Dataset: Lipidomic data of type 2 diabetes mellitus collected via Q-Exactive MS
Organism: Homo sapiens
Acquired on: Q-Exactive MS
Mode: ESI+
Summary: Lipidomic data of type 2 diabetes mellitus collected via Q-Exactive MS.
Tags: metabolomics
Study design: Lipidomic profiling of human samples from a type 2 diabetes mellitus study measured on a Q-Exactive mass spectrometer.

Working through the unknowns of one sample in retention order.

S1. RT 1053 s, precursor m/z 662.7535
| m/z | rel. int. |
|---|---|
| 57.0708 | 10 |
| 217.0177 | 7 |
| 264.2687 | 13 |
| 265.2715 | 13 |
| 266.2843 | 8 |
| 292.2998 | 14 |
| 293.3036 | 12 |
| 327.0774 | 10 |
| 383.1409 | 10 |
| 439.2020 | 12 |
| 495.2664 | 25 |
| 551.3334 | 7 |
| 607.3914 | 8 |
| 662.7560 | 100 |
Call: Unknown.

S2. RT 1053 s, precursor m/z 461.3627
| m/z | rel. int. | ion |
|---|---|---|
| 57.0708 | 75 | C4H9+ |
| 71.0863 | 87 | C5H11+ |
| 85.1017 | 100 | C6H13+ |
| 92.0191 | 15 |  |
| 99.1174 | 8 | C7H15+ |
| 116.9688 | 5 |  |
| 119.0856 | 4 | C9H11+ |
| 134.9394 | 4 |  |
| 141.1634 | 4 |  |
| 149.0234 | 97 | C8H5O3+ |
| 167.0351 | 4 |  |
| 195.0370 | 7 |  |
| 298.0773 | 4 |  |
| 328.8333 | 4 |  |
Call: [M+H]+ of C29H48O4; a weak lead is CC(C)CCCCCCCCOC(=O)c1ccccc1C(=O)OCCCCCCCC(C)C or something close to it. Estimated probability 0.51.
Candidates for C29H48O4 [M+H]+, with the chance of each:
  CC(C)CCCCCCCCOC(=O)c1ccccc1C(=O)OCCCCCCCC(C)C 0.16
  1-O-decyl 2-O-undecyl benzene-1,2-dicarboxylate, CCCCCCCCCCCOC(=O)c1ccccc1C(=O)OCCCCCCCCCC 0.08
  CC(C)CCCCCCCCCCOC(=O)c1ccccc1C(=O)OCCCCCC(C)C 0.05
  1-O-decyl 2-O-(9-methyldecyl) benzene-1,2-dicarboxylate, CCCCCCCCCCOC(=O)c1ccccc1C(=O)OCCCCCCCCC(C)C 0.04
  2-O-(8-methylnonyl) 1-O-undecyl benzene-1,2-dicarboxylate, CCCCCCCCCCCOC(=O)c1ccccc1C(=O)OCCCCCCCC(C)C 0.03
  something else 0.64

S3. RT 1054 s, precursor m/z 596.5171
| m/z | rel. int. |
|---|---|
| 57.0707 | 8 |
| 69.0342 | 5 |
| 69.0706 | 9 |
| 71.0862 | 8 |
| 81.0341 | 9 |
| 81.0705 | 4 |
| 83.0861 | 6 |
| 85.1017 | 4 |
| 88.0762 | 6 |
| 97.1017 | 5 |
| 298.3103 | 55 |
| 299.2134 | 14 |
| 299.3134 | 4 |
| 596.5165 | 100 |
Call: Small ions: 97.1017 C7H13+, 88.0762 C4H10NO+, 85.1017 C6H13+, 83.0861 C6H11+, 81.0705 C6H9+, 81.0341 C5H5O+, 71.0862 C5H11+, 69.0706 C5H9+, 69.0342 C4H5O+.
